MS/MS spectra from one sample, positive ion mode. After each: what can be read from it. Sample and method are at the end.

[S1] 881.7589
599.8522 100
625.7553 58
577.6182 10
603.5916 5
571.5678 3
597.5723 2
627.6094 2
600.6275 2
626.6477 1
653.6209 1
Composition C55H102NaO6+; not identified further. This scan alone may not settle the call. Eluted at 28.2 min.

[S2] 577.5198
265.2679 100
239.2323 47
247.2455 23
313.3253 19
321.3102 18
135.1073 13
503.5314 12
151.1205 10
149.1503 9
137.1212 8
Composition C37H69O4+; not identified further. This scan alone may not settle the call. Some main peaks are unassigned, so the spectrum may be mixed. Eluted at 28.3 min.

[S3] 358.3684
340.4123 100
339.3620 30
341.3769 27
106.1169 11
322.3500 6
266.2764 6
Best ion formula, uncertain: C22H48NO2+. Some main peaks are unassigned, so the spectrum may be mixed. Eluted at 28.3 min.

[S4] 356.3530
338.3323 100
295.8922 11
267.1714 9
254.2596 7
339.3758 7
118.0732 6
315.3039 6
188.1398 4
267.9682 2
Composition C22H46NO2+; not identified further. Some main peaks are unassigned, so the spectrum may be mixed. Eluted at 28.4 min.

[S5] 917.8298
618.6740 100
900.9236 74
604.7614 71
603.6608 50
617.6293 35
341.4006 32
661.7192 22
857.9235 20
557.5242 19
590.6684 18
Best ion formula, uncertain: C57H109N2O6+. Another ion of the same compound would help confirm this. Eluted at 28.4 min.

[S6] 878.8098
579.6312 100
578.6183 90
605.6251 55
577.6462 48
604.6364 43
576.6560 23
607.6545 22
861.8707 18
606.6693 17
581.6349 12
Composition C55H106NO6+; not identified further. What was isolated is the M+2 isotope of that ion. Eluted at 28.4 min.

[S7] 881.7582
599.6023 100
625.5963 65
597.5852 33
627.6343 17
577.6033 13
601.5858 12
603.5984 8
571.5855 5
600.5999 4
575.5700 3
Composition C55H102NaO6+; not identified further. This scan alone may not settle the call. Eluted at 28.4 min.

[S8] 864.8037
565.5329 100
577.5082 92 C36H67NO4+•
591.5218 83 C37H69NO4+•
563.5340 14
847.7045 10
605.5610 9
593.5286 6
537.5339 4
549.4874 3
619.5814 2
Composition C54H106NO6+; not identified further. Class: Glycerolipids. Eluted at 28.4 min.

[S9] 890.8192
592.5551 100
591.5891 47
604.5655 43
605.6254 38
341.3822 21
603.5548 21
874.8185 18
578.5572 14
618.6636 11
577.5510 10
Best ion formula, uncertain: C56H108NO6+. Eluted at 28.4 min.

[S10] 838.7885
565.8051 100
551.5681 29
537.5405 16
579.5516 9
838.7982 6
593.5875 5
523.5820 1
Best ion formula, uncertain: C52H104NO6+. Some main peaks are unassigned, so the spectrum may be mixed. Eluted at 28.4 min.

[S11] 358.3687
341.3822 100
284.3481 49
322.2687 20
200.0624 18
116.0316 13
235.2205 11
Best ion formula, uncertain: C22H48NO2+. Some main peaks are unassigned, so the spectrum may be mixed. Eluted at 28.5 min.

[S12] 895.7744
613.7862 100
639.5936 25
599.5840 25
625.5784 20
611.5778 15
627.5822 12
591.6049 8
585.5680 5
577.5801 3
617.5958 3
Composition C56H104NaO6+; not identified further. This scan alone may not settle the call. Some main peaks are unassigned, so the spectrum may be mixed. Eluted at 28.5 min.

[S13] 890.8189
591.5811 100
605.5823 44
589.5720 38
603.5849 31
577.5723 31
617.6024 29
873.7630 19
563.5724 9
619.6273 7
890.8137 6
Composition C56H108NO6+; not identified further. This scan alone may not settle the call. Eluted at 28.6 min.

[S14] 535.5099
535.5112 100 C35H67O3+ (precursor)
97.1014 82 C7H13+
111.1173 42 C8H15+
237.2224 32 C16H29O+
121.1015 31 C9H13+
95.0856 30 C7H11+
295.2634 25 C19H35O2+
109.1015 25 C8H13+
135.1172 24 C10H15+
99.1171 23 C7H15+
Best ion formula, uncertain: C35H67O3+. Eluted at 28.6 min.

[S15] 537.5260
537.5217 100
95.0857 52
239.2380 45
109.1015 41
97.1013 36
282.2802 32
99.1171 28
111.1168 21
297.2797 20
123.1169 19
Candidate ion formulas, none certain: C35H69O3+, score 0.79. If right, neutral C35H68O3, [M+H]+. Assuming C35H69O3+: assigned ions: 297.2797 C19H37O2+, 239.2380 C16H31O+, 123.1169 C9H15+, 111.1168 C8H15+, 109.1015 C8H13+, 99.1171 C7H15+, 97.1013 C7H13+, 95.0857 C7H11+. Eluted at 28.6 min.

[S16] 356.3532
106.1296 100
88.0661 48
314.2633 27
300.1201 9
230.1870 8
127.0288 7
Composition C22H46NO2+; not identified further. Some main peaks are unassigned, so the spectrum may be mixed. Eluted at 28.7 min.

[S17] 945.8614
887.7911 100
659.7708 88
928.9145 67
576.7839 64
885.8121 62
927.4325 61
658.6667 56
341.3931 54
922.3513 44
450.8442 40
Best ion formula, uncertain: C59H113N2O6+. Another ion of the same compound would help confirm this. Eluted at 28.7 min.

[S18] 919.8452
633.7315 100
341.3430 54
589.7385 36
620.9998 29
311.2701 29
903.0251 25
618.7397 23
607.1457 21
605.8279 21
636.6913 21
Composition C57H111N2O6+; not identified further. Another ion of the same compound would help confirm this. Eluted at 28.7 min.

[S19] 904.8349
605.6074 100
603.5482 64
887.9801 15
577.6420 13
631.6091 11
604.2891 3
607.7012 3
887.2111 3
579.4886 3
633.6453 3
Best ion formula, uncertain: C57H110NO6+. Eluted at 28.8 min.

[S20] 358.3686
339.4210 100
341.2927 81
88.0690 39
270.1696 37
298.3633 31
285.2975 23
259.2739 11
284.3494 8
Best ion formula, uncertain: C22H48NO2+. Eluted at 28.8 min.

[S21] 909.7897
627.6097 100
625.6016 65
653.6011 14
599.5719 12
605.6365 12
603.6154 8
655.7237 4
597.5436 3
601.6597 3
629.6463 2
Composition C57H106NaO6+; not identified further. This scan alone may not settle the call. Eluted at 28.8 min.

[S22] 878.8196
577.6303 100 C40H81O+
579.6602 84
605.6600 81 C42H85O+
607.6671 7
861.9194 6
551.6381 4
549.6114 3
578.2845 3
633.6737 2
861.2667 1
Likely formula C55H104O6 ([M+NH4]+, ion C55H108NO6+). Class: Glycerolipids. Eluted at 28.8 min.

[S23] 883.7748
599.5402 100
627.5570 66 C38H75O6+
601.5549 61
577.5715 12
605.5866 9
579.6140 8
629.5939 8
571.5051 6
600.5746 5
573.5044 3
Likely formula C55H104O6 ([M+Na]+, ion C55H104NaO6+). This scan alone may not settle the call. Eluted at 28.8 min.

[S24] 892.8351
605.5735 100
593.5388 82
591.5603 77
619.5559 34 C39H73NO4+•
577.5249 28
341.3580 23
606.5915 15
565.5263 14
875.7252 12
342.3463 5
Composition C56H110NO6+; not identified further. Class: Glycerolipids. Eluted at 28.9 min.

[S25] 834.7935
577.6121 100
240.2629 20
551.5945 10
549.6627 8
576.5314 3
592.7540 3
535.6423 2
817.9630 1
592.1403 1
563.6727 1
Best ion formula, uncertain: C53H104NO5+. This scan alone may not settle the call. Eluted at 28.9 min.

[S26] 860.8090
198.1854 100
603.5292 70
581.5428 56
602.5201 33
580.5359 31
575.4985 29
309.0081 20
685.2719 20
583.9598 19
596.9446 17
Best ion formula, uncertain: C55H106NO5+. Eluted at 28.9 min.

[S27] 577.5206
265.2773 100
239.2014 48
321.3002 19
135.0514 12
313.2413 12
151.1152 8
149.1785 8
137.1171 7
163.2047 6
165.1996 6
Best ion formula, uncertain: C37H69O4+. This scan alone may not settle the call. Some main peaks are unassigned, so the spectrum may be mixed. Eluted at 28.9 min.

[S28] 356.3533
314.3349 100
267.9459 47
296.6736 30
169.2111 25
Composition C22H46NO2+; not identified further. Some main peaks are unassigned, so the spectrum may be mixed. Eluted at 29.0 min.

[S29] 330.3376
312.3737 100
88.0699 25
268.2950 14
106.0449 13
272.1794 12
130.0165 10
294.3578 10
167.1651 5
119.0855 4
Best ion formula, uncertain: C20H44NO2+. Some main peaks are unassigned, so the spectrum may be mixed. Eluted at 29.0 min.

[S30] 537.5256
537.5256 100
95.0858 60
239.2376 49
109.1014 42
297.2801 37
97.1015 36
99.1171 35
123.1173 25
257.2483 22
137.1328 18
Candidate ion formulas, none certain: C35H69O3+, score 0.85. If right, neutral C35H68O3, [M+H]+. Assuming C35H69O3+: peaks explained: 297.2801 C19H37O2+, 257.2483 C16H33O2+, 239.2376 C16H31O+, 137.1328 C10H17+, 123.1173 C9H15+, 109.1014 C8H13+, 99.1171 C7H15+, 97.1015 C7H13+, 95.0858 C7H11+. Eluted at 29.0 min.

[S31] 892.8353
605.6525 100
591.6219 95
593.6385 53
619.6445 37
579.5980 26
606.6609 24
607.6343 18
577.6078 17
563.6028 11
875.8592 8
Composition C56H110NO6+; not identified further. This scan alone may not settle the call. Eluted at 29.0 min.

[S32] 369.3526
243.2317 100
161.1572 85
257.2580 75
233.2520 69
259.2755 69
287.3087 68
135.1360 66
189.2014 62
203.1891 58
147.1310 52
Best ion formula, uncertain: C27H45+. This scan alone may not settle the call. Some main peaks are unassigned, so the spectrum may be mixed. Eluted at 29.1 min.

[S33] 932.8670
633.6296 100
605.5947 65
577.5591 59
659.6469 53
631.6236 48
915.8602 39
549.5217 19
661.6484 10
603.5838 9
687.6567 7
Best ion formula, uncertain: C59H114NO6+. This scan alone may not settle the call. Eluted at 29.1 min.

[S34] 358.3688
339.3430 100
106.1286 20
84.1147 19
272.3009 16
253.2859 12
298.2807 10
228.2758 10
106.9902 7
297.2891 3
Best ion formula, uncertain: C22H48NO2+. Some main peaks are unassigned, so the spectrum may be mixed. Eluted at 29.1 min.

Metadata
Species: Homo sapiens
Mass spectrometer: LTQ Orbitrap Velos
Strain: HEK293T
Time: 48 h
Material: cells
Dataset: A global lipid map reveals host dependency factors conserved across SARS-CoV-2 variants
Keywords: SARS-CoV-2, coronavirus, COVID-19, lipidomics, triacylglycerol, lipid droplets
